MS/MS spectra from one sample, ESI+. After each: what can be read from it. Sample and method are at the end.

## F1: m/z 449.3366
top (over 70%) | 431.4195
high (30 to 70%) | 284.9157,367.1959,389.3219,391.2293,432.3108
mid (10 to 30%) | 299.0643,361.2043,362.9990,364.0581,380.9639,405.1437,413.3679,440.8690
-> Ion formula probably C26H45N2O4+. Some main peaks are unassigned, so the spectrum may be mixed. Elutes at 30.6 min.

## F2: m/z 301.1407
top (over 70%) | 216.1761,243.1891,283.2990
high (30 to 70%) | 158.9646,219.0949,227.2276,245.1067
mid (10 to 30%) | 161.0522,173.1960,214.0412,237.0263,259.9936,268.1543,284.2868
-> Ion formula probably C16H22NaO4+. A better scan would help confirm this. Some main peaks are unassigned, so the spectrum may be mixed. Elutes at 30.7 min.

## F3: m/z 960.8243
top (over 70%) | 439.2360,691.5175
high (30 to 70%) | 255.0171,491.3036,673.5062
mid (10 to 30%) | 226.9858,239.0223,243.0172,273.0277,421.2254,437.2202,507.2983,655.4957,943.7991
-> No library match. No formula scored well. Losses from the precursor: NH3 to 943.7991. Elutes at 27.6 min.

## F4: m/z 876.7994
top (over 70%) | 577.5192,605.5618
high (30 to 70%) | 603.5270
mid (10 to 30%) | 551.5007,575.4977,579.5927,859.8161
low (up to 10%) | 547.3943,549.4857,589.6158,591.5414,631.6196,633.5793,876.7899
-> Ion formula C55H106NO6+; adduct and structure open. A better scan would help confirm this. Elutes at 28.3 min.

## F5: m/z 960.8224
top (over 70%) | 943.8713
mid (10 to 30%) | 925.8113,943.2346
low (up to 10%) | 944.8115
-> Ion formula probably C57H111NNaO8+. This ion alone may not settle the call. Some main peaks are unassigned, so the spectrum may be mixed. Elutes at 29.1 min.

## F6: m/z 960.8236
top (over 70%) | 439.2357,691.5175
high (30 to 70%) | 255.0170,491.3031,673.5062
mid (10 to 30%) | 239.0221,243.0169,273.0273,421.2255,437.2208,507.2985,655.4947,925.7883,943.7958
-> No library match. No formula scored well. Losses from the precursor: NH3 to 943.7958, H2O + NH3 to 925.7883. Elutes at 28.1 min.

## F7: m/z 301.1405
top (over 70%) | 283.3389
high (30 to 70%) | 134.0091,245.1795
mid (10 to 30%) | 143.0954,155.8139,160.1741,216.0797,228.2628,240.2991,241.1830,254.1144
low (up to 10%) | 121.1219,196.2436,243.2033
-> Ion formula C16H22NaO4+; adduct and structure open. A better scan would help confirm this. Some main peaks are unassigned, so the spectrum may be mixed. Elutes at 28.9 min.

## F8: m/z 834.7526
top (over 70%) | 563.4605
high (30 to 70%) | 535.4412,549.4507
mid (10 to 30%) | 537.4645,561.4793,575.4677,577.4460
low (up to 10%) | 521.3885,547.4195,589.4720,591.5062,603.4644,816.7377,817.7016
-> Ion formula probably C52H100NO6+. Some main peaks are unassigned, so the spectrum may be mixed. Elutes at 27.5 min.

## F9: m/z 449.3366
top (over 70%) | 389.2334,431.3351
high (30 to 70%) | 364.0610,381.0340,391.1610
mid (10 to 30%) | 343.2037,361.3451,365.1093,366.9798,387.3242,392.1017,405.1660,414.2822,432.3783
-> Ion formula probably C26H45N2O4+. A better scan would help confirm this. Some main peaks are unassigned, so the spectrum may be mixed. Elutes at 26.0 min.

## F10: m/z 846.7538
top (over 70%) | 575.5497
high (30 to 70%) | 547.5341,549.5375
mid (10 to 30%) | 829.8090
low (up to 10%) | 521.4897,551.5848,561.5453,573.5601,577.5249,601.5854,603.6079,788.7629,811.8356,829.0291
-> Ion formula C53H100NO6+; adduct and structure open. A better scan would help confirm this. Elutes at 27.4 min.

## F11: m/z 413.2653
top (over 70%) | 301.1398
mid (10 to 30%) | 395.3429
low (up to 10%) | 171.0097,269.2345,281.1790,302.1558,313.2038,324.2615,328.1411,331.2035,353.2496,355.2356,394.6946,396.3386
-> Tentatively Diisooctyl phthalate, CC(C)CCCCCOC(=O)c1ccccc1C(=O)OCCCCCC(C)C or a related isomer (C24H38O4, [M+Na]+). Confidence 0.56. Elutes at 26.5 min.
Peaks:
  353.2496: C24H33O2+
  301.1398: C16H22NaO4+
Ranked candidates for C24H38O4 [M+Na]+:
  Dioctyl Phthalate, CCCCCCCCOC(=O)c1ccccc1C(=O)OCCCCCCCC 0.07
  Diisooctyl phthalate, CC(C)CCCCCOC(=O)c1ccccc1C(=O)OCCCCCC(C)C 0.05
  CCCCCCC(C)OC(=O)c1ccccc1C(=O)OC(C)CCCCCC 0.03
  other 0.85

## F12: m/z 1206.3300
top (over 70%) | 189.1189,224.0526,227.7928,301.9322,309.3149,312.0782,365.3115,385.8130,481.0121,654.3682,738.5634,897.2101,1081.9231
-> Likely siloxane background ion. A better scan would help confirm this. Confidence 0.93. Elutes at 25.9 min.

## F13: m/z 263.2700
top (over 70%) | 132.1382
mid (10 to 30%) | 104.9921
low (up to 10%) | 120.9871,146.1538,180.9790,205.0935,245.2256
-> Ion formula probably C14H35N2O2+. Confidence 0.74. Elutes at 29.6 min.
Peaks:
  132.1382: C7H18NO+

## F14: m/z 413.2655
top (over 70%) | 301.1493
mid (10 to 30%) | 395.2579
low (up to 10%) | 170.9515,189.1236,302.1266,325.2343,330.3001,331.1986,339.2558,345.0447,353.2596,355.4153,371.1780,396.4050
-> Ion formula probably C24H38NaO4+. A better scan would help confirm this. Some main peaks are unassigned, so the spectrum may be mixed. Elutes at 30.5 min.

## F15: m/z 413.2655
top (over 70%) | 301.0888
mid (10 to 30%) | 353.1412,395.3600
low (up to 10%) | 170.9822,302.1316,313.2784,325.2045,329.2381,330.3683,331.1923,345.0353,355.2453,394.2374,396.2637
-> Ion formula probably C24H38NaO4+. A better scan would help confirm this. Some main peaks are unassigned, so the spectrum may be mixed. Elutes at 29.2 min.

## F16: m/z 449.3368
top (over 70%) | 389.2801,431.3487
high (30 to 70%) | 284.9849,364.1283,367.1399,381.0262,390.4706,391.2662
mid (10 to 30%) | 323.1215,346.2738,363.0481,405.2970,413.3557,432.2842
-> Ion formula probably C26H45N2O4+. Some main peaks are unassigned, so the spectrum may be mixed. Elutes at 30.1 min.

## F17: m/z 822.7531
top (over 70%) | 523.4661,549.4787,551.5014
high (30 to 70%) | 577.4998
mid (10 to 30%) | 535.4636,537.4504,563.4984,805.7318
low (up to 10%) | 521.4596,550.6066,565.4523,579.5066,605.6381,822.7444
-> Ion formula C51H100NO6+; adduct and structure open. Likely class: Glycerolipids. A better scan would help confirm this. Confidence 0.92. Elutes at 27.6 min.
Peaks:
  822.7444: C51H100NO6+ (precursor)
  805.7318: C51H97O6+
  551.5014: C35H67O4+
  549.4787: C34H63NO4+•
  537.4504: C33H61O5+
  521.4596: C33H61O4+

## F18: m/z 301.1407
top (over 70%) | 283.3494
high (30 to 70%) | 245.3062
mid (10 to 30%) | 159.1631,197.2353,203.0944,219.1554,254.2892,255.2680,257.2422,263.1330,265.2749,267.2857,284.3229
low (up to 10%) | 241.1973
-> Ion formula probably C16H22NaO4+. A better scan would help confirm this. Some main peaks are unassigned, so the spectrum may be mixed. Elutes at 29.6 min.

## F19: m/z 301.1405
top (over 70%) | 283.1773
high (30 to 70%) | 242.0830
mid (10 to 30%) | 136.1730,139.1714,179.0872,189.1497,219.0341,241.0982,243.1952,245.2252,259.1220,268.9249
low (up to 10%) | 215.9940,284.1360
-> Ion formula probably C16H22NaO4+. A better scan would help confirm this. Some main peaks are unassigned, so the spectrum may be mixed. Elutes at 28.4 min.

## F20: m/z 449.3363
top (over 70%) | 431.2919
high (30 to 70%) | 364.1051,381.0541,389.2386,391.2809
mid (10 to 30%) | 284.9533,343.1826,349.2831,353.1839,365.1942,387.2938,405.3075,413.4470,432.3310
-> Ion formula probably C26H45N2O4+. A better scan would help confirm this. Some main peaks are unassigned, so the spectrum may be mixed. Elutes at 28.7 min.

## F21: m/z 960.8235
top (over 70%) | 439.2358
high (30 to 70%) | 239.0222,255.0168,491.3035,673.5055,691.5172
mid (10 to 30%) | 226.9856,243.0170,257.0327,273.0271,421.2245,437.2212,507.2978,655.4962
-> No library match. No formula scored well. Elutes at 26.6 min.

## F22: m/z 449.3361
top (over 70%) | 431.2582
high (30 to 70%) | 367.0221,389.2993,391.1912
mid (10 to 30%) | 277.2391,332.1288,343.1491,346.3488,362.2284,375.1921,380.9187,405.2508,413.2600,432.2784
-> Ion formula probably C26H45N2O4+. A better scan would help confirm this. Some main peaks are unassigned, so the spectrum may be mixed. Elutes at 26.8 min.

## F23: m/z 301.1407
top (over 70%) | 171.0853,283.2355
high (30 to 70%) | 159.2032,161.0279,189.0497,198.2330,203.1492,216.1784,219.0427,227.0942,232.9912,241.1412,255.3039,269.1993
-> Ion formula probably C16H22NaO4+. A better scan would help confirm this. Some main peaks are unassigned, so the spectrum may be mixed. Elutes at 30.1 min.

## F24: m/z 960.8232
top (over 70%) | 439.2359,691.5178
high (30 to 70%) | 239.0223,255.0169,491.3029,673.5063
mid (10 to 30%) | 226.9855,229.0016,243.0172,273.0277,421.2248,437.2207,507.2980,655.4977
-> Ion formula probably C57H111NNaO8+. This ion alone may not settle the call. Elutes at 28.6 min.

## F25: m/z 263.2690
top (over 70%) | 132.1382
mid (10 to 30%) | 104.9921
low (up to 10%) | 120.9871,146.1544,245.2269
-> Ion formula probably C14H35N2O2+. Confidence 0.74. Elutes at 29.1 min.
Peaks:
  132.1382: C7H18NO+

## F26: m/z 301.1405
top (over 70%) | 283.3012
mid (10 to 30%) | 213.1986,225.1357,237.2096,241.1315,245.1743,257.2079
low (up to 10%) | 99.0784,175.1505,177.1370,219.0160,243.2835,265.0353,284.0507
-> Ion formula probably C16H22NaO4+. A better scan would help confirm this. Some main peaks are unassigned, so the spectrum may be mixed. Elutes at 26.2 min.

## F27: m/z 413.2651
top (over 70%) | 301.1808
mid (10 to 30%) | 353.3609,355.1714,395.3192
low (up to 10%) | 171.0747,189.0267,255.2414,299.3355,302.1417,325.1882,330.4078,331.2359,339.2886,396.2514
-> Ion formula probably C24H38NaO4+. Confidence 0.68. Elutes at 28.7 min.
Peaks:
  301.1808: C19H25O3+

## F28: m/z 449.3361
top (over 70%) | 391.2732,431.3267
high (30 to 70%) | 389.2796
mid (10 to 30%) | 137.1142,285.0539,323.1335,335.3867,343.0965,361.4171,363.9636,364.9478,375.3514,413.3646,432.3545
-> Ion formula probably C26H45N2O4+. Confidence 0.61. Elutes at 27.9 min.
Peaks:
  431.3267: C26H43N2O3+
  391.2732: C23H37NO4+•
  389.2796: C23H37N2O3+
  375.3514: C25H45NO+•

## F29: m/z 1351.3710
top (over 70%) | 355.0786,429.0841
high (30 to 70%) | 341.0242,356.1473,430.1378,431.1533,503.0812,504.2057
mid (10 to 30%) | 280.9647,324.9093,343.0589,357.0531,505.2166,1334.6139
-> Likely siloxane background ion. A better scan would help confirm this. Confidence 0.93. Elutes at 26.4 min.

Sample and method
MS platform: LTQ Velos ETD
Run type: blank
Method: LC-MS/MS lipidomics positive mode
Title: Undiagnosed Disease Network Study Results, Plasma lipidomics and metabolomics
